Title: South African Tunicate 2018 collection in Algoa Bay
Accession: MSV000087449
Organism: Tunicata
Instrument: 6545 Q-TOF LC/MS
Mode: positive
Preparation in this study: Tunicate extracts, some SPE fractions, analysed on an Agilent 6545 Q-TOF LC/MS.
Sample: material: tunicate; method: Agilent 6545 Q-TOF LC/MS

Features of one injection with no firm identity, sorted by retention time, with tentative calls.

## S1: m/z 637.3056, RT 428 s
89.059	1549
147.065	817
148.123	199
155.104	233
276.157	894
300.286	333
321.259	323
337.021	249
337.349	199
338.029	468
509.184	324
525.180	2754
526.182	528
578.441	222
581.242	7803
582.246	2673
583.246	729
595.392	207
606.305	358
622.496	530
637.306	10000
Likely formula C33H50O8P2 ([M+H]+, ion C33H51O8P2+). This scan alone may not settle the call.
Possible structures for C33H50O8P2 [M+H]+ (probability): CC(C)(C)c1ccc(OP2(=O)OCC3(CO2)COP(=O)(Oc2ccc(C(C)(C)C)cc2C(C)(C)C)OC3)c(C(C)(C)C)c1, p=35% | not listed, p=65%
Annotated peaks: 637.306 precursor | 581.242 C29H43O8P2+ (C4H8 lost) | 525.180 C25H35O8P2+ (C8H16 lost) | 509.184 C25H35O7P2+ (C8H16O lost) | 147.065 C6H11O4+

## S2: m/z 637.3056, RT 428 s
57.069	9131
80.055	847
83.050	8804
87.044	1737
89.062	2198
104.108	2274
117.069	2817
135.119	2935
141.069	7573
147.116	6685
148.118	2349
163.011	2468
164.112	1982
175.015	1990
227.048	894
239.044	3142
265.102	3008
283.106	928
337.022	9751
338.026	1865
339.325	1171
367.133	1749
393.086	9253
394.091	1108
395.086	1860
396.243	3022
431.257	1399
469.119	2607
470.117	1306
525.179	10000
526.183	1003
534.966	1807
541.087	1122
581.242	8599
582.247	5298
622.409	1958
Likely formula C33H50O8P2 ([M+H]+, ion C33H51O8P2+). This scan alone may not settle the call.
Possible structures for C33H50O8P2 [M+H]+ (probability): CC(C)(C)c1ccc(OP2(=O)OCC3(CO2)COP(=O)(Oc2ccc(C(C)(C)C)cc2C(C)(C)C)OC3)c(C(C)(C)C)c1, p=35% | not listed, p=65%
Annotated peaks: 581.242 C29H43O8P2+ (C4H8 lost) | 525.179 C25H35O8P2+ (C8H16 lost) | 431.257 C29H35O3+ | 396.243 C22H37O4P+• | 393.086 C15H23O8P2+ | 339.325 C22H43O2+ | 239.044 C4H17O7P2+ | 175.015 C6H8O4P+ | 147.116 C11H15+ | 141.069 C11H9+ | 87.044 C4H7O2+ | 83.050 C5H7O+ | 57.069 C4H9+

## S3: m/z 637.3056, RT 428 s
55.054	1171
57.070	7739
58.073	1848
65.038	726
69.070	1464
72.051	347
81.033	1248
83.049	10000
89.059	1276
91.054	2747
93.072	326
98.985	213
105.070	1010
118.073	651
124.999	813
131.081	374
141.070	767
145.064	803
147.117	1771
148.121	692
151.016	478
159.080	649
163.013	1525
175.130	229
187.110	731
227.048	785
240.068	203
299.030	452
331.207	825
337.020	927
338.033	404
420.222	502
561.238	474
Likely formula C33H50O8P2 ([M+H]+, ion C33H51O8P2+). This scan alone may not settle the call.
Possible structures for C33H50O8P2 [M+H]+ (probability): CC(C)(C)c1ccc(OP2(=O)OCC3(CO2)COP(=O)(Oc2ccc(C(C)(C)C)cc2C(C)(C)C)OC3)c(C(C)(C)C)c1, p=35% | not listed, p=65%
Annotated peaks: 187.110 C13H15O+ | 159.080 C11H11O+ | 151.016 C4H8O4P+ | 147.117 C11H15+ | 145.064 C10H9O+ | 141.070 C11H9+ | 124.999 C2H6O4P+ | 105.070 C8H9+ | 91.054 C7H7+ | 83.049 C5H7O+ | 81.033 C5H5O+ | 69.070 C5H9+ | 65.038 C5H5+ | 57.070 C4H9+ | 55.054 C4H7+

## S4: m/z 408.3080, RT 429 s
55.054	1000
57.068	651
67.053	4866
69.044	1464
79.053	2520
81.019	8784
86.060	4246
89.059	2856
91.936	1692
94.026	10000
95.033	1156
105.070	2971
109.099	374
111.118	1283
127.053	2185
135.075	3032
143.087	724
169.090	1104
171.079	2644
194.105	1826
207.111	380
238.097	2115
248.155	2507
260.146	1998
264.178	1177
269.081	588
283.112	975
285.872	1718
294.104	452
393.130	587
By mass alone: 86.060 C4H8NO+, 69.044 C3H5N2+, 55.054 C4H7+.

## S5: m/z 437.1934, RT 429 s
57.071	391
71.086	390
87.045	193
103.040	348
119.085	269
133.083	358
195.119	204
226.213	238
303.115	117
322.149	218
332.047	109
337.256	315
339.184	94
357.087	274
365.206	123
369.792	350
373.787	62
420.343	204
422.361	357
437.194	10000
Best ion formula, uncertain: C24H30NaO6+. This scan alone may not settle the call.

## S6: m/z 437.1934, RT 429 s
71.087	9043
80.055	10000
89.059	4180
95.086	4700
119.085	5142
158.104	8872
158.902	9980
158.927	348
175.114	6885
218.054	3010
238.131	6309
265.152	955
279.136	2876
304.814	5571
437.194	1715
Best ion formula, uncertain: C24H30NaO6+. This scan alone may not settle the call. Some main peaks are unassigned, so the spectrum may be mixed.

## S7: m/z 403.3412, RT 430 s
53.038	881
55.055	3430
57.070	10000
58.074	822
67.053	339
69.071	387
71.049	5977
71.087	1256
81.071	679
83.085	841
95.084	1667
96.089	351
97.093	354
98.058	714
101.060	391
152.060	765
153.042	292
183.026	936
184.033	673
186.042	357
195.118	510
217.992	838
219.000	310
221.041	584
Best ion formula, uncertain: C23H47O5+.
Annotated peaks: 83.085 C6H11+ | 71.049 C4H7O+ | 57.070 C4H9+ | 55.055 C4H7+ | 53.038 C4H5+

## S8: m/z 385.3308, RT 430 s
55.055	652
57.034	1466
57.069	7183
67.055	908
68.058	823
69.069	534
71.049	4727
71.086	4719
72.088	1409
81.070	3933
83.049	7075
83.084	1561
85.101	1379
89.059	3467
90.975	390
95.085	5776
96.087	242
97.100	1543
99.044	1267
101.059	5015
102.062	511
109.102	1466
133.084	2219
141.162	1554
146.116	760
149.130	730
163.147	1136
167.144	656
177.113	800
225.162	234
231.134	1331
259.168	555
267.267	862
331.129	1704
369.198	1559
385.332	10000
Likely formula C23H44O4 ([M+H]+, ion C23H45O4+). Class: Fatty Acyls.
Annotated peaks: 385.332 precursor | 267.267 C18H35O+ (C5H10O3 lost) | 163.147 C12H19+ | 101.059 C5H9O2+ | 99.044 C5H7O2+ | 97.100 C7H13+ | 95.085 C7H11+ | 85.101 C6H13+ | 83.049 C5H7O+ | 81.070 C6H9+ | 71.086 C5H11+ | 71.049 C4H7O+ | 69.069 C5H9+ | 57.069 C4H9+ | 57.034 C3H5O+ | 55.055 C4H7+

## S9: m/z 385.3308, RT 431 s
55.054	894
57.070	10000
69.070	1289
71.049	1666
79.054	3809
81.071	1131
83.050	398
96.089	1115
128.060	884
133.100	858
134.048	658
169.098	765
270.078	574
Likely formula C23H44O4 ([M+H]+, ion C23H45O4+).
Annotated peaks: 133.100 C10H13+ | 79.054 C6H7+ | 71.049 C4H7O+ | 69.070 C5H9+ | 57.070 C4H9+ | 55.054 C4H7+

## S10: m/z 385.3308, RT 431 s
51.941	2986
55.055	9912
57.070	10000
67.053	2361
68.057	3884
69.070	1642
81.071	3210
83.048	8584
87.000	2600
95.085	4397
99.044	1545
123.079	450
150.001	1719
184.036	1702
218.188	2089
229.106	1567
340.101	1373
Likely formula C23H44O4 ([M+H]+, ion C23H45O4+).
Annotated peaks: 99.044 C5H7O2+ | 95.085 C7H11+ | 83.048 C5H7O+ | 69.070 C5H9+ | 57.070 C4H9+ | 55.055 C4H7+

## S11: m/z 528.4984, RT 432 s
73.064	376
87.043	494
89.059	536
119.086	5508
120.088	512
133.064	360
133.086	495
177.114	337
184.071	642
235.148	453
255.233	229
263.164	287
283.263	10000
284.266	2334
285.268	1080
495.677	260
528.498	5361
Best ion formula, uncertain: C32H66NO4+. This scan alone may not settle the call.
Annotated peaks: 528.498 precursor | 283.263 C18H35O2+ | 119.086 C9H11+

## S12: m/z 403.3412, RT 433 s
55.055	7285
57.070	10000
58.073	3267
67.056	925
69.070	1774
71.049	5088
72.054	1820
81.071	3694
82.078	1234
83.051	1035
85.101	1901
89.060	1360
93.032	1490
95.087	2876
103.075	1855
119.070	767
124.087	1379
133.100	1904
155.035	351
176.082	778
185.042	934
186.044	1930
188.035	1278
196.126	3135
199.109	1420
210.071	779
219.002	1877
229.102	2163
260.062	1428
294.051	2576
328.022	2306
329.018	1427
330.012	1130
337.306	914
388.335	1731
Likely formula C23H46O5 ([M+H]+, ion C23H47O5+).

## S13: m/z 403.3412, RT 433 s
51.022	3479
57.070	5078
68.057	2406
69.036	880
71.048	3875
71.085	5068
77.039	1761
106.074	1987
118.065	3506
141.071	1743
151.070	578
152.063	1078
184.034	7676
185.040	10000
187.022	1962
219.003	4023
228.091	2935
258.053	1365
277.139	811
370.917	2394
Best ion formula, uncertain: C23H47O5+. This scan alone may not settle the call.

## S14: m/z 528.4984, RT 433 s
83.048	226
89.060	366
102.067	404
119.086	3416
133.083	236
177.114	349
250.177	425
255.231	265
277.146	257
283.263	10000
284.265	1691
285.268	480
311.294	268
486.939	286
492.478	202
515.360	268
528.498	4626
Best ion formula, uncertain: C32H66NO4+. This scan alone may not settle the call.
Annotated peaks: 528.498 precursor | 283.263 C18H35O2+ | 119.086 C9H11+

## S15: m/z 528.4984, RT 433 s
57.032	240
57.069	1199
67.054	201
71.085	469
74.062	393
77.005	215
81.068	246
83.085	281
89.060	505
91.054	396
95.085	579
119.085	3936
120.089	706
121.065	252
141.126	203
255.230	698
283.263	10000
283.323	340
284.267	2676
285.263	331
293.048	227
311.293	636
Best ion formula, uncertain: C32H66NO4+. This scan alone may not settle the call.
Annotated peaks: 283.263 C18H35O2+ | 255.230 C16H31O2+ | 119.085 C9H11+ | 95.085 C7H11+ | 71.085 C5H11+ | 57.069 C4H9+

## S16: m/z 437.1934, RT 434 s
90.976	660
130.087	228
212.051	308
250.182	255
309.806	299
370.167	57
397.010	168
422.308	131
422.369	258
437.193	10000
Best ion formula, uncertain: C24H30NaO6+. This scan alone may not settle the call.
